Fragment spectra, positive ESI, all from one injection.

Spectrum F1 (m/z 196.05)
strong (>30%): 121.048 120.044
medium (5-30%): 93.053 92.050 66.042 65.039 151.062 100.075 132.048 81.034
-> Small ions: 120.044 C7H6NO+, 92.050 C6H6N+, 65.039 C5H5+. No confident formula. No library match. Observed at 7.4 min.

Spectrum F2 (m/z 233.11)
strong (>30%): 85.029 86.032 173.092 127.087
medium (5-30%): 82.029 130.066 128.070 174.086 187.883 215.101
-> Small ions: 130.066 C9H8N+. Possible markers: 130.066 (indole methylene). No confident formula. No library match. Observed at 7.4 min.

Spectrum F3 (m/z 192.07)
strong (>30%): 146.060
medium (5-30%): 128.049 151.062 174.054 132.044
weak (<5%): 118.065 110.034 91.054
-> Reads as calcium adduct ion (CaC9H14NO+). (p = 0.59). Observed at 7.5 min.

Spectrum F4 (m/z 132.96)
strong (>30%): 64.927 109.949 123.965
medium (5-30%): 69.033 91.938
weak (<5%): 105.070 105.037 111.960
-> Likely inorganic or metal-containing ion. (p = 0.80). Observed at 7.5 min.

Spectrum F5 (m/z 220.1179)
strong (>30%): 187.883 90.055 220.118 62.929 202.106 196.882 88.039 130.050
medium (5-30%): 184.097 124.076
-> Small ions: 130.050 C5H8NO3+, 90.055 C3H8NO2+, 88.039 C3H6NO2+. No confident formula. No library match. Observed at 7.6 min.

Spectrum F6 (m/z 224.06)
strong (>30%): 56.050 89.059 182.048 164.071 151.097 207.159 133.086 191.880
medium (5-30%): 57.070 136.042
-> Small ions: 133.086 C6H13O3+, 89.059 C4H9O2+, 57.070 C4H9+, 56.050 C3H6N+. Possible markers: 133.086 (polyethylene glycol unit), 89.059 (polyethylene glycol unit). No confident formula. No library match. Observed at 7.6 min.

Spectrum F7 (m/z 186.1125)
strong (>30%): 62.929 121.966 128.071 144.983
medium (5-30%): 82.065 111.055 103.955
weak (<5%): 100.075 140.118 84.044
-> Small ions: 128.071 C6H10NO2+, 111.055 C5H7N2O+, 82.065 C5H8N+. No confident formula. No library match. Observed at 7.6 min.

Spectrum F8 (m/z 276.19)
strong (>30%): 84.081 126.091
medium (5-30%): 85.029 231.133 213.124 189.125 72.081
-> Small ions: 126.091 C7H12NO+, 85.029 C4H5O2+, 84.081 C5H10N+, 72.081 C4H10N+. Possible markers: 84.081 (lysine or pipecolate immonium). No confident formula. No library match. Observed at 7.7 min.

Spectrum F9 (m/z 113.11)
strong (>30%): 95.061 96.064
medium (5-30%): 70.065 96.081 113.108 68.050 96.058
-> No confident formula. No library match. Observed at 7.7 min.

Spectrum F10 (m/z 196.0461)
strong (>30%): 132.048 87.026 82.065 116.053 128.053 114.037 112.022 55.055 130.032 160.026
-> No confident formula. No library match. Observed at 7.7 min.

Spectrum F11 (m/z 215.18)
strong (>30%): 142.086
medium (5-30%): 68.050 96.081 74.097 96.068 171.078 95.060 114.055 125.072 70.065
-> No confident formula. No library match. Observed at 7.7 min.

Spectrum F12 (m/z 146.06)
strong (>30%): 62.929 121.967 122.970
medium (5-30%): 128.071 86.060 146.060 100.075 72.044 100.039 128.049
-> Small ions: 128.049 C9H6N+. No confident formula. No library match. Observed at 7.7 min.

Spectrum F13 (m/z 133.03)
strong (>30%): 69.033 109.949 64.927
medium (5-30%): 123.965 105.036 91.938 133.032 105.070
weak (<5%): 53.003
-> Small ions: 69.033 C4H5O+. No confident formula. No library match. Observed at 7.7 min.

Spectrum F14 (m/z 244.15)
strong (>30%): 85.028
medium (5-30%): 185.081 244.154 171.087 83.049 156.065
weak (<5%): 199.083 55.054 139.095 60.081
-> Small ions: 171.087 C6H11N4O2+. No confident formula. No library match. Observed at 7.8 min.

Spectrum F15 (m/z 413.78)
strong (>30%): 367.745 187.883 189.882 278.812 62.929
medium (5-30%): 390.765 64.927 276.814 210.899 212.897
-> Likely inorganic or metal-containing ion. (p = 0.80). Observed at 7.8 min.

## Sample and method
Source: Homo sapiens
MS platform: Q Exactive
Smoking: NonSmoker
Clinical group: resistant hypertension patients
Extract: chloroform/methanol/water (1:3:1)
Material: urine
Method: pHILIC, Q Exactive, positive mode MS/MS
Study: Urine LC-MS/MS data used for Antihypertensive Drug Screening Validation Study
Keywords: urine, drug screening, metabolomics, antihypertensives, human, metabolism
